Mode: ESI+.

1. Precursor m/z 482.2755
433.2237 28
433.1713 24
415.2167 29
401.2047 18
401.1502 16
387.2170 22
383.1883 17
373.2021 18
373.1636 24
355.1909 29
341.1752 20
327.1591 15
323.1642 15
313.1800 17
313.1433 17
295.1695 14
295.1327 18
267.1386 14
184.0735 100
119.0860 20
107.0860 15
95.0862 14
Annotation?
Low-mass fragments fit 119.0860 C9H11+, 107.0860 C8H11+, 95.0862 C7H11+. Observed at 9.8 min.

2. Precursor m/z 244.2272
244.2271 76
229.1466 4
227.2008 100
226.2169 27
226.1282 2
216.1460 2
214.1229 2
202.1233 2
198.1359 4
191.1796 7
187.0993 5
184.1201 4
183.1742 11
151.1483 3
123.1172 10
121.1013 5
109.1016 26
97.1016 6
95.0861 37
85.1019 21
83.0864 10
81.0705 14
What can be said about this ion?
Neutral losses: NH3 to 227.2008, H2O to 226.2169. Assigned ions: 227.2008 C14H27O2+, 95.0861 C7H11+. [M+H]+ of C14H29NO2; a weak lead is N-lauroylethanolamine, CCCCCCCCCCCC(=O)NCCO or something close to it. Observed at 9.8 min.
Ranked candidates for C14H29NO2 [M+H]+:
- N-lauroylethanolamine, CCCCCCCCCCCC(=O)NCCO 0.51
- N-(3-hydroxypropyl)undecanamide, CCCCCCCCCCC(=O)NCCCO 0.11
- 2-aminoethyl dodecanoate, CCCCCCCCCCCC(=O)OCCN 0.05
- other 0.33

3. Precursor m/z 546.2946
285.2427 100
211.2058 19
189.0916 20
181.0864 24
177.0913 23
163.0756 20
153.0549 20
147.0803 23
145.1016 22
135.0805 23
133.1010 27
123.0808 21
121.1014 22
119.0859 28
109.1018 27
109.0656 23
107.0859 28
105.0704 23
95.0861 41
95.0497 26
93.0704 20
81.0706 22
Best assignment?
A weak lead: SQMG 14:0, C23H44O11S, [M+NH4]+. This scan alone may not settle the call. Observed at 9.7 min.

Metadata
Source given for the study: environmental samples
MS platform: Q Exactive
Preparation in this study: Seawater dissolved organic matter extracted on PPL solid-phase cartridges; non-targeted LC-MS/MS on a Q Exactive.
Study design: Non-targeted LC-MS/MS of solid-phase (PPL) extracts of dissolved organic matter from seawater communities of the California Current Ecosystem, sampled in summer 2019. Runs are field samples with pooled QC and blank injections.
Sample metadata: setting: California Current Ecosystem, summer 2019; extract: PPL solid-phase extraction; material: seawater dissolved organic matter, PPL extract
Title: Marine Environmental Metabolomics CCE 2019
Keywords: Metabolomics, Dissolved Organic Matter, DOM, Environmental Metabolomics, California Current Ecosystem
